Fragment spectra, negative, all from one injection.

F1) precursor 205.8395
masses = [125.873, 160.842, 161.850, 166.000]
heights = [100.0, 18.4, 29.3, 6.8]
Reads as inorganic or metal-containing ion. (p = 0.80). RT = 453 s CE 30.

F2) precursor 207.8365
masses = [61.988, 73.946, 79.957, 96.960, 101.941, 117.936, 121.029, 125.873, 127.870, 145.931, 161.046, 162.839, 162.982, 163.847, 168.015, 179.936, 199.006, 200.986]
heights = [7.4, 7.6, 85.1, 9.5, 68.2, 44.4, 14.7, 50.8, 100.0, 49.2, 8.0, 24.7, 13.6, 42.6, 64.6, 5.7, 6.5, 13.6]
Reads as inorganic or metal-containing ion. (p = 0.80) The spectrum may be mixed. RT = 452 s CE 30.

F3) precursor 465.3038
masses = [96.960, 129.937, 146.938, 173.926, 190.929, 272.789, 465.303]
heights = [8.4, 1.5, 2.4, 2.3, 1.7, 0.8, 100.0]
annotation = ["HO4S-", "", "", "", "", "", "precursor"]
Likely formula C27H46O4S ([M-H]-, ion C27H45O4S-). Class: Steroids and steroid derivatives. (p = 0.83). RT = 453 s CE 30.
Possible structures for C27H46O4S [M-H]- (probability): CC(C)CCCC(C)C1CC=C2C3CCC4CC(OS(=O)(=O)O)CCC4(C)C3CCC21C (in silico) (0.07); CC(CCC(C)(C)C)C1CCC2C3CC=C4CC(OS(=O)(=O)O)CCC4(C)C3CCC12C (0.04); not listed (0.89)

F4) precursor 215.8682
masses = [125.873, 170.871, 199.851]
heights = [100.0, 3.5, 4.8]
Reads as inorganic or metal-containing ion. (p = 0.80). RT = 452 s CE 30.

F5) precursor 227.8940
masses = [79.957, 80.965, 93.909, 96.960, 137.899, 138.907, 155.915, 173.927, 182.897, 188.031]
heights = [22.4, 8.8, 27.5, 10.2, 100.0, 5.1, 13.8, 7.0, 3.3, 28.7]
Reads as inorganic or metal-containing ion. (p = 0.80). RT = 452 s CE 30.

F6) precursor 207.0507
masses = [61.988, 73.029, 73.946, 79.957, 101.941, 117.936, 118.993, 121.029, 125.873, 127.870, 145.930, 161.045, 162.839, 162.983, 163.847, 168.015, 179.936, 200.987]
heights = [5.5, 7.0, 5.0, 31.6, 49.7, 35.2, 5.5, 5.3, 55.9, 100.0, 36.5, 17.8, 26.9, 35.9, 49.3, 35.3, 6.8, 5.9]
Composition C7H11O7-; not identified further. A better scan would help confirm this. Much of the strong signal is not assigned to this ion. The spectrum may be mixed. RT = 453 s CE 30.

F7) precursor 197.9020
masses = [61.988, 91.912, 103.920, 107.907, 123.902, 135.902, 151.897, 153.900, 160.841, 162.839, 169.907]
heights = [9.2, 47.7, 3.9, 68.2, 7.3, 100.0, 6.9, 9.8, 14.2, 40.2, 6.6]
Reads as inorganic or metal-containing ion. (p = 0.80). RT = 453 s CE 30.

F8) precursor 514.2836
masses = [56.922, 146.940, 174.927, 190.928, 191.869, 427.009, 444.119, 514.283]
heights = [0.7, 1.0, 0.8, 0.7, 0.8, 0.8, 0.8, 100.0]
Ion formula probably C26H44NO7S-. Possibly formed in the source. RT = 453 s CE 30.

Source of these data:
Organism or sample type: Mus musculus
Instrument: Thermo Orbitrap Exploris 120
Run details: material: ileal contents; dose: 0 mg/kg; treatment: saline control (gavage); time: 8 weeks; strain: C57BL/6J; extract: 80% methanol-water
Title: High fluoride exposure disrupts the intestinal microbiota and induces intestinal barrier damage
